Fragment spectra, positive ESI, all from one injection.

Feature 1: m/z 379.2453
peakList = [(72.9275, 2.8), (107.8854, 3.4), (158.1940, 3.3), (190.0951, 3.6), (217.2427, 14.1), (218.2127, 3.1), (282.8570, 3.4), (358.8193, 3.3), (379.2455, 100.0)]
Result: Ion formula probably C20H36NaO5+. Another ion of the same compound would help confirm this. Elutes at 23.4 min.

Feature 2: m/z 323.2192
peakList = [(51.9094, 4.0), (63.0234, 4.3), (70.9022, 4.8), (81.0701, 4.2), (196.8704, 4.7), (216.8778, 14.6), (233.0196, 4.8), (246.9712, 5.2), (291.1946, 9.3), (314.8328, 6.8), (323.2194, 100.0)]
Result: Composition C17H32NaO4+; not identified further. Another ion of the same compound would help confirm this. Elutes at 23.5 min.

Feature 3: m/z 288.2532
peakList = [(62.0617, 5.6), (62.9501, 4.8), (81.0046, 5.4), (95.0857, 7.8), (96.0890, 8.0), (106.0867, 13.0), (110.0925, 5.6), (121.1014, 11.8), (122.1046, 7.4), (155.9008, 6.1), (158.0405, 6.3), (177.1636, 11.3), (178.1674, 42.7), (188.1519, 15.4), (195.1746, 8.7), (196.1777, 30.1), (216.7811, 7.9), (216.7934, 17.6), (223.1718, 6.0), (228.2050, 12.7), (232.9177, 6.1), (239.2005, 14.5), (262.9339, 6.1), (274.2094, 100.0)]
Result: Ion C16H34NO3+, likely [M+NH4]+ of C16H30O3; structure open. Some main peaks are unassigned, so the spectrum may be mixed. Elutes at 23.6 min.

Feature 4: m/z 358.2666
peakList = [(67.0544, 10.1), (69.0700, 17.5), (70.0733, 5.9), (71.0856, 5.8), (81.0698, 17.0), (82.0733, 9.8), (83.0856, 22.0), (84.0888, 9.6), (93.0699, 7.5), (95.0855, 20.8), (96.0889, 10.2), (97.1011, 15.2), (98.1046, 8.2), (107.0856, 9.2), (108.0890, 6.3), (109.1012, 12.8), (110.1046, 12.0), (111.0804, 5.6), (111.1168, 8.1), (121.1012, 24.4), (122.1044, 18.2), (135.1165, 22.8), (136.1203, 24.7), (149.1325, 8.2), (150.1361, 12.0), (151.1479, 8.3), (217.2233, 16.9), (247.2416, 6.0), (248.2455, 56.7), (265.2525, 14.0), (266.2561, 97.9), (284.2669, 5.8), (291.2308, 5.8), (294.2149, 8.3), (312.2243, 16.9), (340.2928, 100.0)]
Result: Composition C20H37O5+; not identified further. What was isolated is the M+1 isotope of that ion. Elutes at 23.7 min.

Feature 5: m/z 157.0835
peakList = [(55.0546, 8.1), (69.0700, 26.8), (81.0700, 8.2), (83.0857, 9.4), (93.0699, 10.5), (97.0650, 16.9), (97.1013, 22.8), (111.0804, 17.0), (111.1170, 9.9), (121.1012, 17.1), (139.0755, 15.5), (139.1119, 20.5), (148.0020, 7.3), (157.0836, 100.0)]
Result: Ion C6H14NaO3+, likely [M+Na]+ of C6H14O3; structure open. Elutes at 23.7 min.

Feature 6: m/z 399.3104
peakList = [(50.0495, 4.9), (57.0337, 7.3, "C3H5O+"), (57.0701, 7.0, "C4H9+"), (67.0543, 9.0, "C5H7+"), (69.0701, 11.9, "C5H9+"), (81.0700, 15.7, "C6H9+"), (83.0856, 19.3, "C6H11+"), (90.9486, 4.8), (93.0700, 6.2, "C7H9+"), (95.0857, 31.2, "C7H11+"), (97.1012, 19.0, "C7H13+"), (107.0856, 7.9, "C8H11+"), (109.1012, 15.2, "C8H13+"), (111.0806, 9.0, "C7H11O+"), (111.1167, 6.7, "C8H15+"), (117.0547, 45.9, "C5H9O3+"), (121.1014, 15.7, "C9H13+"), (123.1167, 7.3, "C9H15+"), (135.1168, 21.5, "C10H15+"), (149.1328, 10.3, "C11H17+"), (247.2421, 30.0, "C18H31+"), (265.2526, 60.4, "C18H33O+"), (271.0555, 6.7), (339.2896, 100.0, "C21H39O3+ (C2H4O2 lost)"), (381.2993, 20.7, "C23H41O4+ (H2O lost)"), (399.3099, 65.9, "C23H43O5+ (precursor)")]
Result: Ion formula probably C23H43O5+. Elutes at 23.7 min.

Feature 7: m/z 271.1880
peakList = [(57.0702, 1.6, "C4H9+"), (67.0543, 2.2, "C5H7+"), (69.0700, 3.3, "C5H9+"), (71.0492, 1.8, "C4H7O+"), (71.0856, 3.0, "C5H11+"), (81.0699, 3.5, "C6H9+"), (83.0856, 4.4, "C6H11+"), (85.0649, 1.5, "C5H9O+"), (95.0856, 5.5, "C7H11+"), (97.1012, 3.8, "C7H13+"), (99.0804, 2.6, "C6H11O+"), (109.1012, 4.1, "C8H13+"), (111.1169, 3.1, "C8H15+"), (113.0961, 1.6, "C7H13O+"), (119.0857, 1.4, "C9H11+"), (121.1012, 1.9, "C9H13+"), (123.1168, 2.5, "C9H15+"), (133.1013, 1.9, "C10H13+"), (135.1169, 3.6, "C10H15+"), (137.0959, 1.4, "C9H13O+"), (137.1326, 2.3, "C10H17+"), (147.1170, 2.3, "C11H15+"), (151.1117, 1.2, "C10H15O+"), (151.1482, 1.4, "C11H19+"), (153.1277, 1.3, "C10H17O+"), (161.1324, 1.2, "C12H17+"), (179.1796, 1.2, "C13H23+ (H5NaO4 lost)"), (207.2108, 2.3), (211.2059, 3.0), (217.1956, 4.6), (221.1906, 1.3), (225.2209, 2.2), (235.2057, 3.2), (239.2005, 2.7), (253.2163, 2.2), (271.1881, 100.0, "C13H28NaO4+ (precursor)")]
Result: Ion C13H28NaO4+, likely [M+Na]+ of C13H28O4; structure open. Another ion of the same compound would help confirm this. (p = 0.83). Elutes at 23.8 min.

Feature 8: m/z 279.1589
peakList = [(57.0701, 5.4, "C4H9+"), (94.0151, 4.3), (144.1280, 4.6), (149.0235, 100.0, "C8H5O3+"), (167.0339, 5.3, "C8H7O4+"), (223.1177, 5.0), (264.9844, 5.0), (279.1568, 12.7, "C16H23O4+ (precursor)")]
Result: Tentatively MEHP, CCCCC(CC)COC(=O)c1ccccc1C(=O)O or a related isomer (C16H22O4, [M+H]+). (p = 0.65). Elutes at 23.9 min.
Possible structures for C16H22O4 [M+H]+ (probability): MEHP, CCCCC(CC)COC(=O)c1ccccc1C(=O)O (0.32); Octyl hydrogen phthalate, CCCCCCCCOC(=O)c1ccccc1C(=O)O (0.04); other (0.64)

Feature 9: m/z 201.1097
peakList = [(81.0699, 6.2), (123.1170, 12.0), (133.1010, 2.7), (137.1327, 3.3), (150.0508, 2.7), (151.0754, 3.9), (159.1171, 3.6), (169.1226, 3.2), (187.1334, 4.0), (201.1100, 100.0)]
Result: Ion formula probably C8H18NaO4+. This spectrum alone may not be enough to confirm it. Elutes at 24.0 min.

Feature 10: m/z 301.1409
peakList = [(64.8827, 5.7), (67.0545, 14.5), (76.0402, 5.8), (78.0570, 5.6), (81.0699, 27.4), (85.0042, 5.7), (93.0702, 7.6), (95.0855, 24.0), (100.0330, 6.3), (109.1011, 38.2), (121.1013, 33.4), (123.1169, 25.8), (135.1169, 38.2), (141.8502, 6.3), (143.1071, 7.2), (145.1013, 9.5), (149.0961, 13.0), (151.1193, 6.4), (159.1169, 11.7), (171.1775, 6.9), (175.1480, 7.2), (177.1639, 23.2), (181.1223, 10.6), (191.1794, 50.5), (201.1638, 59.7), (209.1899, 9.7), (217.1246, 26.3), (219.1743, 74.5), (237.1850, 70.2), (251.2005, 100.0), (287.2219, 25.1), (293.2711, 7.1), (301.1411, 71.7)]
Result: Ion formula probably C16H22NaO4+. Another ion of the same compound would help confirm this. Elutes at 24.0 min.

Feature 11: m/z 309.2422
peakList = [(59.0494, 5.7, "C3H7O+"), (67.0544, 11.3, "C5H7+"), (71.0856, 29.7, "C5H11+"), (79.0544, 10.7, "C6H7+"), (81.0701, 7.7, "C6H9+"), (83.0856, 7.8, "C6H11+"), (93.0701, 15.2, "C7H9+"), (95.0855, 5.2, "C7H11+"), (99.0805, 52.3, "C6H11O+"), (105.0701, 11.8, "C8H9+"), (107.0857, 14.0, "C8H11+"), (109.1013, 8.0, "C8H13+"), (119.0856, 7.6, "C9H11+"), (121.1014, 12.1, "C9H13+"), (131.0858, 5.9, "C10H11+"), (133.1014, 7.2, "C10H13+"), (135.1170, 10.0, "C10H15+"), (147.1171, 10.6, "C11H15+"), (149.1328, 8.3, "C11H17+"), (151.1119, 30.5, "C10H15O+"), (159.1174, 5.3, "C12H15+"), (161.1328, 15.8, "C12H17+"), (163.1116, 9.8, "C11H15O+"), (170.0035, 5.6), (173.1323, 7.7), (179.1435, 23.8, "C12H19O+"), (185.1325, 6.9), (207.1382, 6.9, "C13H19O2+"), (217.2096, 19.2), (221.1535, 6.6, "C14H21O2+ (C5H12O lost)"), (231.2125, 6.0), (241.1952, 7.4, "C18H25+ (CH8O3 lost)"), (259.2061, 9.5, "C18H27O+ (CH6O2 lost)"), (277.2164, 100.0, "C18H29O2+ (CH4O lost)"), (291.2323, 7.8, "C19H31O2+ (H2O lost)"), (309.2415, 19.8, "C19H33O3+ (precursor)")]
Result: Probably FA 18:3;O methyl ester, C19H32O3, as [M+H]+. (p = 0.71). Elutes at 24.0 min.

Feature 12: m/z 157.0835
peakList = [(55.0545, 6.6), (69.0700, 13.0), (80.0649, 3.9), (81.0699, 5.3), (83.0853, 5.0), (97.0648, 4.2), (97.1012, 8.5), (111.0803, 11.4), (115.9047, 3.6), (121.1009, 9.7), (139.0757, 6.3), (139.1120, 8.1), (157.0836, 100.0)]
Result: Ion formula probably C6H14NaO3+. This scan alone may not settle the call. Elutes at 24.0 min.

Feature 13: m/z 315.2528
peakList = [(70.0468, 40.9), (86.8876, 43.9), (95.0856, 76.5, "C7H11+"), (106.0363, 42.3), (135.1168, 45.8, "C10H15+"), (215.1793, 83.3, "C16H23+"), (215.2070, 43.8), (265.2166, 100.0, "C17H29O2+ (CH6O2 lost)"), (301.2373, 94.5, "C17H33O4+ (CH2 lost)")]
Result: Ion C18H35O4+, likely [M+H]+ of C18H34O4; structure open. (p = 0.86). Elutes at 24.3 min.
Possible structures for C18H34O4 [M+H]+ (probability): 17-methoxy-17-oxoheptadecanoic acid, COC(=O)CCCCCCCCCCCCCCCC(=O)O (0.13); Dimethyl hexadecanedioate, COC(=O)CCCCCCCCCCCCCCC(=O)OC (0.07); other (0.80)

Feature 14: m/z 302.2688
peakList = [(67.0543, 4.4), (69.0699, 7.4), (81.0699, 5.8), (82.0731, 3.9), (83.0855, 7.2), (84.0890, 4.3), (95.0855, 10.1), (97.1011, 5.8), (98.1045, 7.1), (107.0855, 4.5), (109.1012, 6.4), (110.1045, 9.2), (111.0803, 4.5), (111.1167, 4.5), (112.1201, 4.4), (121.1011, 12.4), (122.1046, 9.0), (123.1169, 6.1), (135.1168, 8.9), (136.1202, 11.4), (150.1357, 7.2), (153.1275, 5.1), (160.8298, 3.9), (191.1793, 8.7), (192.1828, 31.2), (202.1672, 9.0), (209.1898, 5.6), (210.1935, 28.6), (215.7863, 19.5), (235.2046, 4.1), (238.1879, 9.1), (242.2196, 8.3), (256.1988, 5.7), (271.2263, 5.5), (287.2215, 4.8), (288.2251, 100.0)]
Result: Ion formula probably C17H36NO3+. Another ion of the same compound would help confirm this. Some main peaks are unassigned, so the spectrum may be mixed. Elutes at 24.3 min.

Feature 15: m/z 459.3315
peakList = [(69.0700, 7.7, "C5H9+"), (81.0699, 5.4, "C6H9+"), (95.0855, 8.8, "C7H11+"), (97.1011, 6.2, "C7H13+"), (109.1012, 4.6, "C8H13+"), (117.0547, 4.4, "C5H9O3+"), (121.1012, 6.4, "C9H13+"), (124.8896, 3.8), (125.0906, 4.6), (146.1793, 4.5), (159.0653, 100.0, "C7H11O4+"), (248.0233, 3.6), (265.2525, 10.3, "C18H33O+"), (273.8449, 4.5), (381.2999, 79.0, "C23H41O4+ (C2H6O3 lost)")]
Result: Ion formula probably C25H47O7+. Elutes at 24.4 min.

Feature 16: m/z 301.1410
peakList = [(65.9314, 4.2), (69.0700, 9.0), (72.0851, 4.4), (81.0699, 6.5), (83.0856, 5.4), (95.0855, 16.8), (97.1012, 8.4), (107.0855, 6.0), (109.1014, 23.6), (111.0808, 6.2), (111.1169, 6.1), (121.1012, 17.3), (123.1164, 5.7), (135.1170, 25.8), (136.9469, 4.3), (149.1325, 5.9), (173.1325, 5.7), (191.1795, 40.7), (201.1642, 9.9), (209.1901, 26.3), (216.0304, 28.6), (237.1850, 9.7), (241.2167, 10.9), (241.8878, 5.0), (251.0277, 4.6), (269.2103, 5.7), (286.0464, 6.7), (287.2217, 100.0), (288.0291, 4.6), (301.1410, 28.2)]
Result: Composition C16H22NaO4+; not identified further. Another ion of the same compound would help confirm this. Some main peaks are unassigned, so the spectrum may be mixed. Elutes at 24.4 min.

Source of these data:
Source given for the study: environmental samples
Extract: PPL solid-phase extraction
Material: algae extract 5% in marine DOM
Method: laboratory 24
Data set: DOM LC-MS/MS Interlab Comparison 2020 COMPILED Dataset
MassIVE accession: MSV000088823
